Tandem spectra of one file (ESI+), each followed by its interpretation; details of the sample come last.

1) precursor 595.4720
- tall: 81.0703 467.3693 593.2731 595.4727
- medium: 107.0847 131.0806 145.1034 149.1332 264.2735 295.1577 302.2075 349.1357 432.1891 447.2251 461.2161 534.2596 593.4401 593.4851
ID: Ion formula probably C39H63O4+. A better scan would help confirm this. Much of the strong signal is not assigned to this ion. tR 664 s.

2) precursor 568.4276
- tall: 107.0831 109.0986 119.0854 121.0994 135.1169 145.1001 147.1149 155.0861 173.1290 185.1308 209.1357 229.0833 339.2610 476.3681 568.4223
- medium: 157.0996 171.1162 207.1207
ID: Fragments with one fitting formula: 171.1162 C13H15+, 145.1001 C11H13+, 135.1169 C10H15+, 119.0854 C9H11+. No confident formula. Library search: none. tR 680 s.

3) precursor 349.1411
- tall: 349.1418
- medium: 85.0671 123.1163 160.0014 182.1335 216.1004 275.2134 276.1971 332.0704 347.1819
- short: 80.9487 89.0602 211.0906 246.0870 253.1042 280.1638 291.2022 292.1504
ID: The ion is C20H22NaO4+. Another ion of the same compound would help confirm this. tR 683 s.

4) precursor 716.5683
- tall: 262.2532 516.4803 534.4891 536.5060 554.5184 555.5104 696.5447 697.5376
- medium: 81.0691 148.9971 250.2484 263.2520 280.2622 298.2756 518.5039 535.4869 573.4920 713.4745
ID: The ion is C40H78NO9+. A better scan would help confirm this. tR 683 s.

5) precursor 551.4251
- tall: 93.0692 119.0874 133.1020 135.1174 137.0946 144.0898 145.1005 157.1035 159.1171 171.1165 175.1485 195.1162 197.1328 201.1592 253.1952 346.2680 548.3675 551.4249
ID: The ion is C40H55O+. tR 679 s.

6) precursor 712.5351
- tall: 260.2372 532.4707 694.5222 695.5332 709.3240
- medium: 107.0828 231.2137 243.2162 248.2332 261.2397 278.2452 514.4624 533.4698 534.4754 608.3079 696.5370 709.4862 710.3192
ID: Tentatively the lipid HexCer 34:3;O3 (C40H73NO9, [M+H]+). A better scan would help confirm this. Confidence 0.60. tR 659 s.
Annotated peaks: 260.2372: C18H30N+; 514.4624: C34H60NO2+; 532.4707: C34H62NO3+; 533.4698: C38H61O+; 694.5222: C40H72NO8+ loss of H2O; 695.5332: C40H73NO8+•

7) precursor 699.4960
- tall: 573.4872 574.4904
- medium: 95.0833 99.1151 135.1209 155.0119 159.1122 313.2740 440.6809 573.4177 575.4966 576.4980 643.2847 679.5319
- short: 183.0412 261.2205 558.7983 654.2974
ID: Ion C39H72O8P+, likely [M+H]+ of C39H71O8P; structure open. Class: Glycerophospholipids. A better scan would help confirm this. Confidence 0.83. tR 673 s.
Annotated peaks: 183.0412: C5H12O5P+; 261.2205: C18H29O+; 313.2740: C19H37O3+; 573.4872: C37H65O4+
Structure candidates for C39H71O8P [M+H]+, most likely first: 17% CCC=CCC=CCC=CCCCCCCCC(=O)OC(COC(=O)CCCCCCCCCCCCCCC)COP(=O)(O)OCC; 11% CCCCC=CCC=CCCCCCCCC(=O)OC(COC(=O)CCCCCCCC=CCCCCCCC)COP(=O)(O)OCC; 4% CCC=CCC=CCC=CCCCCCCCCCC(=O)OC(COC(=O)CCCCCCCCCCCCC)COP(=O)(O)OCC; 4% CCCC=CCC=CCCCCCCCC(=O)OC(COC(=O)CCCCCCCC=CCCCCCCCC)COP(=O)(O)OCC; 4% CCCCCC=CCC=CCCCCCCCC(=O)OC(COC(=O)CCCCCCCC=CCCCCCC)COP(=O)(O)OCC; 60% other

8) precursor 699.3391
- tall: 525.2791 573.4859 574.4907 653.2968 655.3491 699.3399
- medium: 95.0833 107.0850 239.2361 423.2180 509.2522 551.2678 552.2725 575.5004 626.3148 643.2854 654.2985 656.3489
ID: Precursor loses CO2 to 655.3491, C2H6O to 653.2968. Fragments with one fitting formula: 107.0850 C8H11+. No confident formula. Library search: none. tR 683 s.

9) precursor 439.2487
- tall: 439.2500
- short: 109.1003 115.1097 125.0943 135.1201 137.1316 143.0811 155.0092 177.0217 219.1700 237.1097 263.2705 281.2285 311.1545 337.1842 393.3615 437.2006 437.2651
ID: Fragments with one fitting formula: 143.0811 C6H11N2O2+, 137.1316 C10H17+, 109.1003 C8H13+. No confident formula. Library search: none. tR 660 s.

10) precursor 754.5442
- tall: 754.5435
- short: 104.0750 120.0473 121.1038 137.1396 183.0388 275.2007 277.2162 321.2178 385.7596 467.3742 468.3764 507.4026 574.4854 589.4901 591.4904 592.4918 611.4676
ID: Ion formula probably C40H77NNaO10+. A better scan would help confirm this. tR 665 s.

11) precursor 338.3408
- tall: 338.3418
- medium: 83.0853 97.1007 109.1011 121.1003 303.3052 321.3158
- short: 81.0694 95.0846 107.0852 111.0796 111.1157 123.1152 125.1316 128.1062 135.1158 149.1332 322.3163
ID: The ion is C22H44NO+. Class: Fatty Acyls. Confidence 1.00. tR 674 s.
Annotated peaks: 81.0694: C6H9+; 83.0853: C6H11+; 95.0846: C7H11+; 97.1007: C7H13+; 107.0852: C8H11+; 109.1011: C8H13+; 111.0796: C7H11O+; 111.1157: C8H15+; 121.1003: C9H13+; 125.1316: C9H17+; 128.1062: C7H14NO+; 135.1158: C10H15+; 338.3418: C22H44NO+ precursor

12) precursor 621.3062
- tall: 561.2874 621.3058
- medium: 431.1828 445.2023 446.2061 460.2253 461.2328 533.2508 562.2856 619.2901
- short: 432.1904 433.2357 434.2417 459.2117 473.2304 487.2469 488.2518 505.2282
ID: Ion formula probably C37H41N4O5+. Confidence 0.51. tR 668 s.
Annotated peaks: 432.1904: C25H26N3O4+; 434.2417: C26H32N3O3+; 446.2061: C26H28N3O4+; 459.2117: C27H29N3O4+•; 460.2253: C32H30NO2+; 488.2518: C29H34N3O4+; 533.2508: C33H33N4O3+ loss of C4H8O2; 621.3058: C37H41N4O5+ precursor

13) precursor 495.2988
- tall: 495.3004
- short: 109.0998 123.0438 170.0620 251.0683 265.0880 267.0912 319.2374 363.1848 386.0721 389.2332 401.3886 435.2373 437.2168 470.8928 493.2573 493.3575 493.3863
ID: The ion is C29H45NaO3P+. Another ion of the same compound would help confirm this. tR 681 s.

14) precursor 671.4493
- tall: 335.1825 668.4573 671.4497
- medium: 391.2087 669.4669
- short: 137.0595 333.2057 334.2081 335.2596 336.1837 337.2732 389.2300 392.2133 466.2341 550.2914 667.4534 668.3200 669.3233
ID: Ion formula probably C38H64NaO8+. tR 661 s.

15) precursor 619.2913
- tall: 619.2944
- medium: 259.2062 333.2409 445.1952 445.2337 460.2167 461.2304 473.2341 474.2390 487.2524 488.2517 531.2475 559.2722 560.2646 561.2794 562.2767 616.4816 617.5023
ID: Precursor loses C6H10O4 to 473.2341. No confident formula. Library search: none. tR 668 s.

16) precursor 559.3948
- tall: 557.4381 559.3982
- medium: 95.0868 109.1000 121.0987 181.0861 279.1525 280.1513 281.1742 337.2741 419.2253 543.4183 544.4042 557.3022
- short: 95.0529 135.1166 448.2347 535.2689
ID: Fragments with one fitting formula: 135.1166 C10H15+, 109.1000 C8H13+. No confident formula. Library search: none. tR 674 s.

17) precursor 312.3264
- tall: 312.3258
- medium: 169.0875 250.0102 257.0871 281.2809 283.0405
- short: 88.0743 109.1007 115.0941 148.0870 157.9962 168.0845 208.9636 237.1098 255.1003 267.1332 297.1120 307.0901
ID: Ion formula probably C20H42NO+. A better scan would help confirm this. tR 672 s.

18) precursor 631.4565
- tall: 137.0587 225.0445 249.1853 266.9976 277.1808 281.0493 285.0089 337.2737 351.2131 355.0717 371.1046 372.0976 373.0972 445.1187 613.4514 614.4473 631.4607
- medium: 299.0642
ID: No confident formula. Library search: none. tR 661 s.

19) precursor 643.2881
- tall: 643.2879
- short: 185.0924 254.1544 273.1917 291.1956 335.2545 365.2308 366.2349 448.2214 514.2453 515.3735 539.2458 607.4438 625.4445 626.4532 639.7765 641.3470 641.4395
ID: Ion formula probably C37H40N4NaO5+. Another ion of the same compound would help confirm this. tR 674 s.

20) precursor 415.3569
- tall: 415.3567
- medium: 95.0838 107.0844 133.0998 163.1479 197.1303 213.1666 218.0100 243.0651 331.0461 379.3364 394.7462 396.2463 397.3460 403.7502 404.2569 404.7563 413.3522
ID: Ion formula probably C28H47O2+. tR 666 s.

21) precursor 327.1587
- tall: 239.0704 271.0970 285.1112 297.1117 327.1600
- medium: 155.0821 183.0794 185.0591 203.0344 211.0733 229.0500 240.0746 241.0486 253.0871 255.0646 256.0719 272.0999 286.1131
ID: Precursor loses C3H6 to 285.1112. No confident formula. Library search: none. tR 666 s.

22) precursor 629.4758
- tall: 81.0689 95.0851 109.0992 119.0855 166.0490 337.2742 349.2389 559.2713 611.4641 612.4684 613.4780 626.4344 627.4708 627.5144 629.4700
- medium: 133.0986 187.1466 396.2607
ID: Precursor loses H2O to 611.4641. Fragments with one fitting formula: 119.0855 C9H11+, 95.0851 C7H11+, 81.0689 C6H9+. No confident formula. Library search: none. tR 681 s.

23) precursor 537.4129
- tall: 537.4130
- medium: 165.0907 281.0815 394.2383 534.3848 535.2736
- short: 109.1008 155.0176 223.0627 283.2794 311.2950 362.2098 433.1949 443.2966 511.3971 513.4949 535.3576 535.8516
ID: The ion is C30H58NaO6+. Another ion of the same compound would help confirm this. tR 678 s.

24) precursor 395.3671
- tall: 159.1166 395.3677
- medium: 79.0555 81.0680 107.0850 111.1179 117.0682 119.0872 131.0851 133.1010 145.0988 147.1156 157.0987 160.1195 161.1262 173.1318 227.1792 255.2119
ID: The ion is C29H47+. A better scan would help confirm this. tR 672 s.

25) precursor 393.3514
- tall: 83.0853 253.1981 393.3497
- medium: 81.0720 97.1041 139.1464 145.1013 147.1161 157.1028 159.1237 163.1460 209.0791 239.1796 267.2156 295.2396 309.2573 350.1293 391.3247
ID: Ion formula probably C29H45+. tR 659 s.

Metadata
Organism: Citrus sinensis
Acquired on: maXis 4G
Preparation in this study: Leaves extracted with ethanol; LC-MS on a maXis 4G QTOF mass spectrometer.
Method: maXis 4G LC-MS
Extract: ethanol
Material: leaf
Dataset: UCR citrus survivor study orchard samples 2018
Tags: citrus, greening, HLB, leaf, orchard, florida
